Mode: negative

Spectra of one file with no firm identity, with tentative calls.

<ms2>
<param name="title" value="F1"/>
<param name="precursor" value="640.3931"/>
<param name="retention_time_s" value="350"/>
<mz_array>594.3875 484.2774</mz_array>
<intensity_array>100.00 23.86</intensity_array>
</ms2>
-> Composition C31H54N5O9-; not identified further. Class: Peptidomimetics. Estimated probability 0.98.
Annotated peaks: m/z 484.2774 C22H38N5O7-; m/z 594.3875 C30H52N5O7- (loss of CH2O2)

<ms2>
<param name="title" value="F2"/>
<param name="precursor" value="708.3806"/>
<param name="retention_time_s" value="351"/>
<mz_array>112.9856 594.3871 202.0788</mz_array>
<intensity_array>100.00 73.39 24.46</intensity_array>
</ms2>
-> Ion formula probably C32H55N5NaO11-. Another ion of the same compound would help confirm this. Estimated probability 0.75.
Annotated peaks: m/z 112.9856 C2H2NaO4-; m/z 594.3871 C30H52N5O7-

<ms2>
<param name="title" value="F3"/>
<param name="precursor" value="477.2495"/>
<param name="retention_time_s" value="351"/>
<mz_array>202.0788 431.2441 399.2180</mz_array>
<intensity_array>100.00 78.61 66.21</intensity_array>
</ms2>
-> Composition C26H37O8-; not identified further. Estimated probability 0.95.
Annotated peaks: m/z 399.2180 C24H31O5- (loss of C2H6O3); m/z 431.2441 C25H35O6- (loss of CH2O2)

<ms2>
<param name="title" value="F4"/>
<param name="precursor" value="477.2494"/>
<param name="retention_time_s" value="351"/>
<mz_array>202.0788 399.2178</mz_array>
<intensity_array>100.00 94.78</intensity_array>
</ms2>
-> Composition C26H37O8-; not identified further. This scan alone may not settle the call. Estimated probability 0.93.
Annotated peaks: m/z 399.2178 C24H31O5- (loss of C2H6O3)

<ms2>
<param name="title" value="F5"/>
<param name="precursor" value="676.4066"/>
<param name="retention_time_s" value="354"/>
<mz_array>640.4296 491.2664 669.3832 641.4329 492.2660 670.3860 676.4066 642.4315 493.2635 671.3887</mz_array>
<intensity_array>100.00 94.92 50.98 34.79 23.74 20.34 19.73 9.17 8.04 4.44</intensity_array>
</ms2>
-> Ion formula probably C32H59ClN5O8-. Another ion of the same compound would help confirm this. Estimated probability 0.70.
Annotated peaks: m/z 491.2664 C24H42ClNO7-•; m/z 640.4296 C32H58N5O8- (loss of HCl); m/z 676.4066 C32H59ClN5O8- precursor

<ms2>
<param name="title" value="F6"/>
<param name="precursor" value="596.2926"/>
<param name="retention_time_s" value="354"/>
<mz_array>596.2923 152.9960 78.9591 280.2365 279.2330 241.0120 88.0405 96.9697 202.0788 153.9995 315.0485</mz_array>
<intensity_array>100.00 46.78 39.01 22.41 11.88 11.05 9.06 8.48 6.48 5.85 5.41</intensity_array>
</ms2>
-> Probably LPI 18:2, C27H49O12P, as [M-H]-. What was isolated is the M+1 isotope of that ion. Estimated probability 0.72.

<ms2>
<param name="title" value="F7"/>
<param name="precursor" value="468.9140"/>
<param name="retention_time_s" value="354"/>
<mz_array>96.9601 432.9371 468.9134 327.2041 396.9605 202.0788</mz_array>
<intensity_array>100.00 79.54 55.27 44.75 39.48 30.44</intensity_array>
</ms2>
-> Likely inorganic or metal-containing ion. Estimated probability 0.80.

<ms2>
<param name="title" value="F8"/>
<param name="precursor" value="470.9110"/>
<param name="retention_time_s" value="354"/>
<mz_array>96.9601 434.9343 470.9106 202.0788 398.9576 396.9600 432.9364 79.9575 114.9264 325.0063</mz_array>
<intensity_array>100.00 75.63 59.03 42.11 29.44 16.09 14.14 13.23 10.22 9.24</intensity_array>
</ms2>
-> Likely inorganic or metal-containing ion. Estimated probability 0.80.

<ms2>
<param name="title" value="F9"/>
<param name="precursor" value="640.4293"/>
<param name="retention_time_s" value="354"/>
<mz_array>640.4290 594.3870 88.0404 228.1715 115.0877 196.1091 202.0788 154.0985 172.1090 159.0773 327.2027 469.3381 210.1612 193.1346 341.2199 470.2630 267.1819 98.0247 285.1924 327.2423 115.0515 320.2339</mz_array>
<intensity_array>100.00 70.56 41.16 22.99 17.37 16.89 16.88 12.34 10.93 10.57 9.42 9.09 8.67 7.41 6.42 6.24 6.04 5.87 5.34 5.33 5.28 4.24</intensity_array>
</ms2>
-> C32H58N5O8-; most likely C32H59N5O8 as [M-H]-. No structure assigned. This scan alone may not settle the call. Estimated probability 0.72.
Annotated peaks: m/z 88.0404 C3H6NO2-; m/z 98.0247 C4H4NO2-; m/z 115.0515 C4H7N2O2-; m/z 115.0877 C5H11N2O-; m/z 154.0985 C7H12N3O-; m/z 159.0773 C6H11N2O3-; m/z 172.1090 C7H14N3O2-; m/z 193.1346 C11H17N2O-; m/z 196.1091 C9H14N3O2-; m/z 210.1612 C11H20N3O-; m/z 228.1715 C11H22N3O2-; m/z 285.1924 C13H25N4O3-; m/z 320.2339 C18H30N3O2-; m/z 327.2027 C14H31O8-; m/z 341.2199 C16H29N4O4-; m/z 470.2630 C21H36N5O7-; m/z 594.3870 C30H52N5O7- (loss of C2H6O); m/z 640.4290 C32H58N5O8- precursor

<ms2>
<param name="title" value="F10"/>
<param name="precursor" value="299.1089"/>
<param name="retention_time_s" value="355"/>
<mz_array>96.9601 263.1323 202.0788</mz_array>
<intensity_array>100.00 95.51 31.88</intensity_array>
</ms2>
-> Ion formula probably C12H24ClO4S-. Estimated probability 0.58.
Annotated peaks: m/z 96.9601 HO4S-; m/z 263.1323 C12H23O4S- (loss of HCl)

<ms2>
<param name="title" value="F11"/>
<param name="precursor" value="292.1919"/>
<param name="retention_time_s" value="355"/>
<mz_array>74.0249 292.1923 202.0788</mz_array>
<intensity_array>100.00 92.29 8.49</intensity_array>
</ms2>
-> C17H26NO3-; most likely C17H27NO3 as [M-H]-. No structure assigned. Estimated probability 0.89.
Annotated peaks: m/z 74.0249 C2H4NO2-; m/z 292.1923 C17H26NO3- precursor

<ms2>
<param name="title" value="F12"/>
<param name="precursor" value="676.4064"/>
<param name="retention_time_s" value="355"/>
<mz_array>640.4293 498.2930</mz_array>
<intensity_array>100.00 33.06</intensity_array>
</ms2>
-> C32H59ClN5O8-; most likely C32H59N5O8 as [M+Cl]-. No structure assigned. Another ion of the same compound would help confirm this. Estimated probability 0.72.
Annotated peaks: m/z 498.2930 C23H40N5O7-; m/z 640.4293 C32H58N5O8- (loss of HCl)

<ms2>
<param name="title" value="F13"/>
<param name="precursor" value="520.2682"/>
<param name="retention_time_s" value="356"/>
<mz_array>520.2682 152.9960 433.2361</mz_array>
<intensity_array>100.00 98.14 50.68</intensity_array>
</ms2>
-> Tentatively the lipid LPS 18:2 (C24H44NO9P, [M-H]-). Estimated probability 0.52.
Annotated peaks: m/z 152.9960 C3H6O5P-; m/z 433.2361 C21H38O7P- (loss of C3H5NO2); m/z 520.2682 C24H43NO9P- precursor

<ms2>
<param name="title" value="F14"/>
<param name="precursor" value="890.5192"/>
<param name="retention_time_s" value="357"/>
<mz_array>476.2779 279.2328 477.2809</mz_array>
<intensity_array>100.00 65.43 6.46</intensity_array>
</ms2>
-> C48H77NO12P-; most likely C46H74NO10P as [M+CH3COO]-. No structure assigned. Estimated probability 0.82.
Annotated peaks: m/z 279.2328 C18H31O2-; m/z 476.2779 C23H43NO7P-

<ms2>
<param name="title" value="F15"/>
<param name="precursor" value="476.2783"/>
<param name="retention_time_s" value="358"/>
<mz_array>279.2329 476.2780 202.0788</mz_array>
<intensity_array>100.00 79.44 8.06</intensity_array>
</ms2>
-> C23H43NO7P-; most likely C23H44NO7P as [M-H]-. No structure assigned. Estimated probability 0.99.
Annotated peaks: m/z 279.2329 C18H31O2-; m/z 476.2780 C23H43NO7P- precursor

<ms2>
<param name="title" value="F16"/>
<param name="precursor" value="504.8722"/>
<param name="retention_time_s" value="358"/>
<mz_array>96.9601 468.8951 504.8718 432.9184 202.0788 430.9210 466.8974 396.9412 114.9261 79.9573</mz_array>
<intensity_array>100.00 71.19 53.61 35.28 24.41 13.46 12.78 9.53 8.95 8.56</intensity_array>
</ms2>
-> Likely inorganic or metal-containing ion. Estimated probability 0.80.

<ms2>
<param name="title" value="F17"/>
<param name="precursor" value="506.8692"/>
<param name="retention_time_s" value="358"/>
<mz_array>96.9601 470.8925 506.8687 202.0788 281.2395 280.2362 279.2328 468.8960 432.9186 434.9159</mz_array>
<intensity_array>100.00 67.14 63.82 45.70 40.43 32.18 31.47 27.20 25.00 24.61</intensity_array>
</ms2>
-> Likely inorganic or metal-containing ion. Estimated probability 0.80.

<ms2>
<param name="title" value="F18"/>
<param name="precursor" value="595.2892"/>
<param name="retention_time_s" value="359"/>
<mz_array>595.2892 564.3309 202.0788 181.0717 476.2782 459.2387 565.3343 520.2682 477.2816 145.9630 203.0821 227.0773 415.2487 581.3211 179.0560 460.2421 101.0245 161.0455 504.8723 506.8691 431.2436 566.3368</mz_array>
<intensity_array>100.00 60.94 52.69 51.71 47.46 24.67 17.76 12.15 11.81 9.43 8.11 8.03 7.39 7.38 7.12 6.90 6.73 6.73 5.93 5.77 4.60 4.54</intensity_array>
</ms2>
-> Composition C27H48O12P-; not identified further. This scan alone may not settle the call.

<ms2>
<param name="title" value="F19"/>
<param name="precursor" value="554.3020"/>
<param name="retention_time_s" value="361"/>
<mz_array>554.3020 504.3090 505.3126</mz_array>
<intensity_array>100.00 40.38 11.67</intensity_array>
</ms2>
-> Tentatively the lipid LPC 18:2 (C26H50NO7P, [M+Cl]-). This scan alone may not settle the call. Estimated probability 0.66.

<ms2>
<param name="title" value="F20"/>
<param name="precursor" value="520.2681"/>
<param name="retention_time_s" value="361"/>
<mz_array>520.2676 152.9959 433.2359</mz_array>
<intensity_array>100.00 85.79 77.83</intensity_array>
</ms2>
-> C24H43NO9P-; most likely C24H44NO9P as [M-H]-. No structure assigned. Estimated probability 0.72.
Annotated peaks: m/z 152.9959 C3H6O5P-; m/z 433.2359 C21H38O7P- (loss of C3H5NO2); m/z 520.2676 C24H43NO9P- precursor

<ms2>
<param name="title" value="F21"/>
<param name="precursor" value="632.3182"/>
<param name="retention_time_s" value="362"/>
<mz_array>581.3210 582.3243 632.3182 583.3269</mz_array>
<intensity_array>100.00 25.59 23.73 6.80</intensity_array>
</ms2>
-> Composition C28H52NNaO11P-; not identified further. Another ion of the same compound would help confirm this.

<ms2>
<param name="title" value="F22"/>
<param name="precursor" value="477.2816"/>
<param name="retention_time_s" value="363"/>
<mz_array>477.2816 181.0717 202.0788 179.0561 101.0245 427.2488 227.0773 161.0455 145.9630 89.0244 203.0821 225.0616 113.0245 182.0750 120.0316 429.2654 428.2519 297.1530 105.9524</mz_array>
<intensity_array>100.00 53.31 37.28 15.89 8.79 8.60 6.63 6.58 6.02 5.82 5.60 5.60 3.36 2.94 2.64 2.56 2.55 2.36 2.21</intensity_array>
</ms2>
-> Composition C23H43NO7P-; not identified further. What was isolated is the M+1 isotope of that ion.
